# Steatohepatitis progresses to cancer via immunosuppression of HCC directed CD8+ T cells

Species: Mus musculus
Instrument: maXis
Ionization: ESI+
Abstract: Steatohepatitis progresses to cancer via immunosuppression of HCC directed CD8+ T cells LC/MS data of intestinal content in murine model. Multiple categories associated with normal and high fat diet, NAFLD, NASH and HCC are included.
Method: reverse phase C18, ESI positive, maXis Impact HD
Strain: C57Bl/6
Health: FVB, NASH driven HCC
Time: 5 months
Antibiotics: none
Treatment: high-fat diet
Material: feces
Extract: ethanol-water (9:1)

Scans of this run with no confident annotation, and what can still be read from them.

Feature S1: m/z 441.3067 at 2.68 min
High [> 40 %]:
441.304 [C22H41N4O5+ (precursor)]
Mid [10–40 %]:
229.153 [C11H21N2O3+], 326.242 [C17H32N3O3+ loss of C5H9NO2]
Low [≤ 10 %]:
86.098, 116.071 [C5H10NO2+], 120.082, 185.164 [C10H21N2O+], 195.151, 196.130, 213.124, 213.154, 230.113 [C9H16N3O4+], 298.247 [C16H32N3O2+ loss of C6H9NO3], 439.186
Assignment: Tentative composition C22H41N4O5+. Confidence 0.65.

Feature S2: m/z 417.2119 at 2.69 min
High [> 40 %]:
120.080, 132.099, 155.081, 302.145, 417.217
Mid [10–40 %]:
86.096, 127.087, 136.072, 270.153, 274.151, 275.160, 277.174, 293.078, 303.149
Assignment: By mass alone: 127.087 C6H11N2O+, 120.080 C8H10N+, 86.096 C5H12N+. Candidate ion formulas, none certain: C19H34N2O6P+ 0.38. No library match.

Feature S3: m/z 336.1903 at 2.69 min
High [> 40 %]:
120.081 [C8H10N+], 336.190 [C17H26N3O4+ (precursor)]
Mid [10–40 %]:
86.097 [C5H12N+], 110.072, 128.069 [C6H10NO2+], 131.083 [C10H11+], 136.075 [C8H10NO+], 175.142 [C8H19N2O2+ loss of C9H7NO2], 177.098, 192.134 [C7H18N3O3+ loss of C10H8O], 201.123 [C9H17N2O3+ loss of C8H9NO], 223.104, 290.194, 334.201
Assignment: Likely formula C17H25N3O4 ([M+H]+, ion C17H26N3O4+). This scan alone may not settle the call. Confidence 0.77.
Candidates for C17H25N3O4 [M+H]+, with the chance of each: Phe-Gly-Leu, CC(C)CC(NC(=O)CNC(=O)C(N)Cc1ccccc1)C(=O)O: 0.11; Gly-Phe-Leu, CC(C)CC(NC(=O)C(Cc1ccccc1)NC(=O)CN)C(=O)O: 0.04; Phe-Gly-Ile, CCC(C)C(NC(=O)CNC(=O)C(N)Cc1ccccc1)C(=O)O: 0.03; Leu-Gly-Phe, CC(C)CC(N)C(=O)NCC(=O)NC(Cc1ccccc1)C(=O)O: 0.03; other: 0.79

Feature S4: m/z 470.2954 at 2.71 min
High [> 40 %]:
470.295 [C22H40N5O6+ (precursor)]
Mid [10–40 %]:
86.098, 120.081 [C8H10N+], 136.076 [C8H10NO+], 137.078, 155.083, 159.087 [C5H11N4O2+], 203.137 [C9H19N2O3+], 213.124, 226.117 [C10H16N3O3+], 229.155 [C11H21N2O3+], 234.130, 357.206, 468.236
Assignment: Tentative composition C22H40N5O6+. This ion alone may not settle the call. Confidence 0.50.

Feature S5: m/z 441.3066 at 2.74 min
High [> 40 %]:
441.305 [C22H41N4O5+ (precursor)]
Mid [10–40 %]:
116.070 [C5H10NO2+], 120.081 [C8H10N+], 229.153 [C11H21N2O3+], 298.248 [C16H32N3O2+ loss of C6H9NO3], 326.243 [C17H32N3O3+ loss of C5H9NO2], 439.231
Low [≤ 10 %]:
86.097 [C5H12N+], 195.146, 211.142 [C11H19N2O2+], 213.159 [C11H21N2O2+], 324.228 [C17H30N3O3+ loss of C5H11NO2], 438.735, 439.279
Assignment: Likely formula C22H40N4O5 ([M+H]+, ion C22H41N4O5+). This scan alone may not settle the call. Confidence 0.88.

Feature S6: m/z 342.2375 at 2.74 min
High [> 40 %]:
86.097 [C5H12N+], 213.159 [C11H21N2O2+ loss of C6H11NO2], 229.152 [C11H21N2O3+ loss of C6H11NO], 342.237 [C17H32N3O4+ (precursor)]
Mid [10–40 %]:
183.146, 185.164 [C10H21N2O+ loss of C7H11NO3], 211.140, 212.097, 299.125, 340.220
Low [≤ 10 %]:
87.100, 266.124, 325.132, 325.172
Assignment: Likely formula C17H31N3O4 ([M+H]+, ion C17H32N3O4+). Confidence 0.81.
Candidates for C17H31N3O4 [M+H]+, with the chance of each: diprotin A, CCC(C)C(N)C(=O)N1CCCC1C(=O)NC(C(=O)O)C(C)CC: 0.15; Leu-Pro-Leu, CC(C)CC(N)C(=O)N1CCCC1C(=O)NC(CC(C)C)C(=O)O: 0.05; Leu-Pro-Ile, CCC(C)C(NC(=O)C1CCCN1C(=O)C(N)CC(C)C)C(=O)O: 0.04; Leu-Leu-Pro, CC(C)CC(N)C(=O)NC(CC(C)C)C(=O)N1CCCC1C(=O)O: 0.03; other: 0.73

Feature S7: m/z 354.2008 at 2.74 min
High [> 40 %]:
116.070 [C5H10NO2+], 126.055 [C6H8NO2+], 211.143 [C11H19N2O2+ loss of C6H9NO3], 239.138 [C12H19N2O3+ loss of C5H9NO2]
Mid [10–40 %]:
86.099, 169.884, 175.083, 186.127 [C13H16N+ loss of C4H12N2O5], 211.113, 343.064, 352.148, 352.222
Low [≤ 10 %]:
136.045, 245.048
Assignment: Tentative composition C17H28N3O5+. Confidence 0.57.

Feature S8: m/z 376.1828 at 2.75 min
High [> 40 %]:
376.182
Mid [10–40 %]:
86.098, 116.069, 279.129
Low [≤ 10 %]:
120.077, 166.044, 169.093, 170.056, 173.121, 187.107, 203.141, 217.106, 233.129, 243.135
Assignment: Tentative composition C19H26N3O5+. This scan alone may not settle the call.

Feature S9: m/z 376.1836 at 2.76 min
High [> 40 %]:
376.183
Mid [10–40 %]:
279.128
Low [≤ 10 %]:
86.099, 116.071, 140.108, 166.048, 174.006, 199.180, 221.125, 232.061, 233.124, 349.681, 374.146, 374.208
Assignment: Tentative composition C19H26N3O5+. This scan alone may not settle the call.

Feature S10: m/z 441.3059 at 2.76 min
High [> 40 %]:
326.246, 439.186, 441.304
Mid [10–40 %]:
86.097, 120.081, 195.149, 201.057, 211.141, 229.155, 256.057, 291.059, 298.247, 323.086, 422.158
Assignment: Likely formula C22H40N4O5 ([M+H]+, ion C22H41N4O5+).

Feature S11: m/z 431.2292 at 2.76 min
High [> 40 %]:
169.097 [C8H13N2O2+], 316.169, 431.227 [C22H31N4O5+ (precursor)]
Mid [10–40 %]:
86.099, 116.069 [C5H10NO2+], 120.081 [C8H10N+], 136.074, 137.060 [C8H9O2+], 141.100 [C7H13N2O+], 143.119, 217.134, 229.151 [C11H21N2O3+], 429.217, 429.250
Assignment: Tentative composition C22H31N4O5+. This scan alone may not settle the call. Confidence 0.83.

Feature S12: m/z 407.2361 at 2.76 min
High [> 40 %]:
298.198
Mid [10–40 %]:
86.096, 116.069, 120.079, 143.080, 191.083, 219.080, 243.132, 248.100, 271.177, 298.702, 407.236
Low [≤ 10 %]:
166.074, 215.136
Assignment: By mass alone: 116.069 C5H10NO2+, 86.096 C5H12N+. Candidate ion formulas, none certain: C18H35N2O8+ 0.09. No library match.

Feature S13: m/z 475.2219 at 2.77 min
High [> 40 %]:
229.154 [C11H21N2O3+]
Mid [10–40 %]:
86.097 [C5H12N+], 171.073, 215.146 [C12H23OS+], 230.155, 473.287, 475.225
Low [≤ 10 %]:
84.083, 110.073, 147.078, 219.075 [C11H11N2O3+], 249.092 [C14H17O2S+], 473.205, 473.271
Assignment: Likely formula C20H34N4O7S ([M+H]+, ion C20H35N4O7S+). This scan alone may not settle the call. Confidence 0.93.
Candidates for C20H34N4O7S [M+H]+, with the chance of each: CCC(C)C(NC(=O)C1CCCN1C(=O)C(CCSC)NC(=O)C(N)CC(=O)O)C(=O)O (in silico): 0.08; CSCCC(NC(=O)C(N)CC(=O)O)C(=O)N1CCCC1C(=O)NC(CC(C)C)C(=O)O (in silico): 0.03; other: 0.89

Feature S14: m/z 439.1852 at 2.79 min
High [> 40 %]:
439.185 [C24H27N2O6+ (precursor)]
Mid [10–40 %]:
201.055 [C12H9O3+], 323.088 [C19H15O5+ loss of C5H12N2O], 422.158 [C24H24NO6+ loss of NH3]
Low [≤ 10 %]:
86.097 [C5H12N+], 120.078, 215.137 [C10H19N2O3+], 256.060 [C14H10NO4+ loss of C10H17NO2], 280.072, 291.065 [C18H11O4+ loss of C6H16N2O2], 394.165 [C23H24NO5+ loss of CH3NO], 436.255, 437.219, 437.249
Assignment: Tentative composition C24H27N2O6+. Confidence 0.56.

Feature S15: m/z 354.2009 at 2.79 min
High [> 40 %]:
98.061 [C5H8NO+], 116.071 [C5H10NO2+], 126.054 [C6H8NO2+], 211.142 [C11H19N2O2+ loss of C6H9NO3]
Mid [10–40 %]:
84.082 [C5H10N+], 86.097 [C5H12N+], 117.072, 210.106 [C6H16N3O5+ loss of C11H12], 212.143, 223.109, 239.142, 296.158 [C14H22N3O4+ loss of C3H6O], 344.201, 354.202 [C17H28N3O5+ (precursor)]
Assignment: Tentative composition C17H28N3O5+. This scan alone may not settle the call. Confidence 0.80.

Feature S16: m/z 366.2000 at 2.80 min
High [> 40 %]:
120.081 [C8H10N+], 207.111 [C11H15N2O2+ loss of C7H13NO3]
Mid [10–40 %]:
136.065, 162.090 [C10H12NO+], 201.121 [C9H17N2O3+ loss of C9H11NO2], 208.116, 235.107 [C12H15N2O3+ loss of C6H13NO2], 366.205
Low [≤ 10 %]:
144.081, 173.129 [C8H17N2O2+ loss of C10H11NO3], 182.081 [C9H12NO3+ loss of C9H16N2O2], 236.106 [C16H14NO+ loss of C2H14N2O4], 279.172, 364.175
Assignment: Likely formula C18H27N3O5 ([M+H]+, ion C18H28N3O5+). Confidence 0.81.
Candidates for C18H27N3O5 [M+H]+, with the chance of each: Ser-Phe-Ile, CCC(C)C(NC(=O)C(Cc1ccccc1)NC(=O)C(N)CO)C(=O)O: 0.19; Ser-Phe-Leu, CC(C)CC(NC(=O)C(Cc1ccccc1)NC(=O)C(N)CO)C(=O)O: 0.13; Phe-Ser-Ile, CCC(C)C(NC(=O)C(CO)NC(=O)C(N)Cc1ccccc1)C(=O)O: 0.11; Leu-Ser-Phe, CC(C)CC(N)C(=O)NC(CO)C(=O)NC(Cc1ccccc1)C(=O)O: 0.07; Ala-Tyr-Leu, CC(C)CC(NC(=O)C(Cc1ccc(O)cc1)NC(=O)C(C)N)C(=O)O: 0.06; other: 0.44

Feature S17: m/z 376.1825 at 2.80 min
High [> 40 %]:
376.183 [C19H26N3O5+ (precursor)]
Mid [10–40 %]:
86.097 [C5H12N+], 129.102 [C6H13N2O+], 230.115 [C14H16NO2+ loss of C5H10N2O3], 263.138 [C14H19N2O3+ loss of C5H7NO2]
Low [≤ 10 %]:
120.079 [C8H10N+], 166.043, 177.062, 199.177, 201.105, 233.122, 261.113, 264.139, 279.111 [C17H15N2O2+ loss of C2H11NO3]
Assignment: Tentative composition C19H26N3O5+. This scan alone may not settle the call. Confidence 0.73.

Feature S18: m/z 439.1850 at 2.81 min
High [> 40 %]:
439.185 [C24H27N2O6+ (precursor)]
Mid [10–40 %]:
86.097 [C5H12N+], 201.054 [C12H9O3+], 215.135, 323.092 [C19H15O5+ loss of C5H12N2O], 422.157 [C24H24NO6+ loss of NH3]
Low [≤ 10 %]:
183.149 [C10H19N2O+], 229.152, 256.059 [C14H10NO4+ loss of C10H17NO2], 291.064 [C18H11O4+ loss of C6H16N2O2], 298.106 [C17H16NO4+ loss of C7H11NO2], 308.066, 423.166, 437.268
Assignment: The ion is C24H27N2O6+. This scan alone may not settle the call. Confidence 0.93.

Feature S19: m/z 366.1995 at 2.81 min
High [> 40 %]:
120.081 [C8H10N+], 207.112 [C11H15N2O2+ loss of C7H13NO3], 235.108 [C12H15N2O3+ loss of C6H13NO2]
Mid [10–40 %]:
86.097, 110.072, 140.071 [C7H10NO2+], 144.077, 162.089, 173.126 [C8H17N2O2+ loss of C10H11NO3], 236.111, 253.149, 267.129, 364.183, 366.203 [C18H28N3O5+ (precursor)]
Assignment: [M+H]+ of C18H27N3O5; a weak lead is Ser-Phe-Leu, CC(C)CC(NC(=O)C(Cc1ccccc1)NC(=O)C(N)CO)C(=O)O or something close to it. Confidence 0.52.
Candidates for C18H27N3O5 [M+H]+, with the chance of each: Ser-Phe-Leu, CC(C)CC(NC(=O)C(Cc1ccccc1)NC(=O)C(N)CO)C(=O)O: 0.18; Ser-Phe-Ile, CCC(C)C(NC(=O)C(Cc1ccccc1)NC(=O)C(N)CO)C(=O)O: 0.13; other: 0.69

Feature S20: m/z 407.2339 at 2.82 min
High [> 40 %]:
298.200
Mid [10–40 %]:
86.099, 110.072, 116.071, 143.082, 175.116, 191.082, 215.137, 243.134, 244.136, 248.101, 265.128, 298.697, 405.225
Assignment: By mass alone: 116.071 C5H10NO2+. No formula scored well. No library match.

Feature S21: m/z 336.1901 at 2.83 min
High [> 40 %]:
120.080 [C8H10N+], 177.101 [C10H13N2O+ loss of C7H13NO3], 205.095 [C11H13N2O2+ loss of C6H13NO2]
Mid [10–40 %]:
116.072, 123.044 [C7H7O2+], 141.103 [C7H13N2O+ loss of C10H13NO3], 143.114, 318.158, 336.187 [C17H26N3O4+ (precursor)]
Low [≤ 10 %]:
86.096 [C5H12N+], 203.084 [C16H11+ loss of CH15N3O4], 206.095 [C15H12N+ loss of C2H14N2O4], 313.704, 334.174
Assignment: Likely formula C17H25N3O4 ([M+H]+, ion C17H26N3O4+). Confidence 0.88.
Candidates for C17H25N3O4 [M+H]+, with the chance of each: Phe-Gly-Leu, CC(C)CC(NC(=O)CNC(=O)C(N)Cc1ccccc1)C(=O)O: 0.21; Gly-Phe-Leu, CC(C)CC(NC(=O)C(Cc1ccccc1)NC(=O)CN)C(=O)O: 0.12; Phe-Gly-Ile, CCC(C)C(NC(=O)CNC(=O)C(N)Cc1ccccc1)C(=O)O: 0.05; Gly-Phe-Ile, CCC(C)C(NC(=O)C(Cc1ccccc1)NC(=O)CN)C(=O)O: 0.04; other: 0.58

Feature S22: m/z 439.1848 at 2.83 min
High [> 40 %]:
439.184 [C24H27N2O6+ (precursor)]
Mid [10–40 %]:
86.096 [C5H12N+], 120.080 [C8H10N+], 136.074 [C8H10NO+], 147.045 [C9H7O2+], 201.052 [C12H9O3+], 209.123, 229.157 [C16H21O+], 323.090 [C19H15O5+ loss of C5H12N2O], 422.163, 423.163, 437.265
Low [≤ 10 %]:
215.136 [C10H19N2O3+], 437.132
Assignment: The ion is C24H27N2O6+. This scan alone may not settle the call. Confidence 0.93.

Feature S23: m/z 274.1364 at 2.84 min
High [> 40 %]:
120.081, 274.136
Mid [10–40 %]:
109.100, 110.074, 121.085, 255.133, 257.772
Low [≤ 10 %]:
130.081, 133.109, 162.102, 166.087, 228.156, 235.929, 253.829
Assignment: By mass alone: 120.081 C8H10N+. No formula scored well. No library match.

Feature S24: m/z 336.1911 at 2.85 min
High [> 40 %]:
120.079 [C8H10N+], 177.101 [C10H13N2O+ loss of C7H13NO3], 205.098 [C11H13N2O2+ loss of C6H13NO2]
Mid [10–40 %]:
86.097 [C5H12N+], 129.053 [C6H9O3+], 129.102 [C6H13N2O+], 131.085 [C10H11+], 136.059 [C4H10NO4+], 147.118, 192.134 [C7H18N3O3+ loss of C10H8O], 201.120 [C9H17N2O3+ loss of C8H9NO], 251.125 [C14H19O4+ loss of C3H7N3], 334.149, 334.167
Assignment: Likely formula C17H25N3O4 ([M+H]+, ion C17H26N3O4+). This scan alone may not settle the call. Confidence 0.76.
Candidates for C17H25N3O4 [M+H]+, with the chance of each: Gly-Phe-Leu, CC(C)CC(NC(=O)C(Cc1ccccc1)NC(=O)CN)C(=O)O: 0.16; Gly-Leu-Phe, CC(C)CC(NC(=O)CN)C(=O)NC(Cc1ccccc1)C(=O)O: 0.12; Gly-Phe-Ile, CCC(C)C(NC(=O)C(Cc1ccccc1)NC(=O)CN)C(=O)O: 0.06; Leu-Gly-Phe, CC(C)CC(N)C(=O)NCC(=O)NC(Cc1ccccc1)C(=O)O: 0.04; Phe-Gly-Leu, CC(C)CC(NC(=O)CNC(=O)C(N)Cc1ccccc1)C(=O)O: 0.04; other: 0.58

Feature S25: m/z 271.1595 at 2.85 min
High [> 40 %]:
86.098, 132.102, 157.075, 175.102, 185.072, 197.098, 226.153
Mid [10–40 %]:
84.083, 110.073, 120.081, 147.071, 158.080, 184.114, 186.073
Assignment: By mass alone: 120.081 C8H10N+. No formula scored well. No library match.

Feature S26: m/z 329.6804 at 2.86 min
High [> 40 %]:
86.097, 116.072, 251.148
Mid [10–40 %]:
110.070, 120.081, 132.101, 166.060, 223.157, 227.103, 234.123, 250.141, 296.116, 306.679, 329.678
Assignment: By mass alone: 120.081 C8H10N+, 86.097 C5H12N+. No formula scored well. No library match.

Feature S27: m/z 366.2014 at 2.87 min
High [> 40 %]:
173.126 [C8H17N2O2+ loss of C10H11NO3], 201.123 [C9H17N2O3+ loss of C9H11NO2], 253.151 [C13H21N2O3+ loss of C5H7NO2], 366.199 [C18H28N3O5+ (precursor)]
Mid [10–40 %]:
86.097 [C5H12N+], 87.055 [C3H7N2O+], 120.080 [C8H10N+], 140.070 [C7H10NO2+], 166.086 [C9H12NO2+], 174.132, 207.109, 225.161 [C17H21+ loss of CH7N3O5], 235.106 [C12H15N2O3+ loss of C6H13NO2]
Low [≤ 10 %]:
116.071 [C5H10NO2+]
Assignment: Likely formula C18H27N3O5 ([M+H]+, ion C18H28N3O5+). Likely class: Polypeptides. Confidence 0.96.
Candidates for C18H27N3O5 [M+H]+, with the chance of each: Ser-Leu-Phe, CC(C)CC(NC(=O)C(N)CO)C(=O)NC(Cc1ccccc1)C(=O)O: 0.08; Ser-Ile-Phe, CCC(C)C(NC(=O)C(N)CO)C(=O)NC(Cc1ccccc1)C(=O)O: 0.05; other: 0.87

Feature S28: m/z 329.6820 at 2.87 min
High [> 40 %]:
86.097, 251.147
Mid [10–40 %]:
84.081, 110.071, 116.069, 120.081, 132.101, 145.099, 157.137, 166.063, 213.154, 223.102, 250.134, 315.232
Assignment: By mass alone: 120.081 C8H10N+, 116.069 C5H10NO2+, 86.097 C5H12N+, 84.081 C5H10N+. No formula scored well. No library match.

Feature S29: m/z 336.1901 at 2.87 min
High [> 40 %]:
120.081 [C8H10N+], 143.118 [C7H15N2O+ loss of C10H11NO3], 166.085 [C9H12NO2+ loss of C8H14N2O2], 171.110 [C8H15N2O2+ loss of C9H11NO2], 177.101 [C10H13N2O+ loss of C7H13NO3], 205.097 [C11H13N2O2+ loss of C6H13NO2], 336.189 [C17H26N3O4+ (precursor)]
Mid [10–40 %]:
86.097 [C5H12N+], 159.078, 167.089, 177.051, 189.038, 334.142, 334.167
Assignment: Tentative composition C17H26N3O4+. Confidence 0.57.
Candidates for C17H25N3O4 [M+H]+, with the chance of each: Gly-Leu-Phe, CC(C)CC(NC(=O)CN)C(=O)NC(Cc1ccccc1)C(=O)O: 0.21; Leu-Gly-Phe, CC(C)CC(N)C(=O)NCC(=O)NC(Cc1ccccc1)C(=O)O: 0.10; Ile-Gly-Phe, CCC(C)C(N)C(=O)NCC(=O)NC(Cc1ccccc1)C(=O)O: 0.04; Phe-Gly-Leu, CC(C)CC(NC(=O)CNC(=O)C(N)Cc1ccccc1)C(=O)O: 0.04; Gly-Phe-Leu, CC(C)CC(NC(=O)C(Cc1ccccc1)NC(=O)CN)C(=O)O: 0.03; other: 0.58
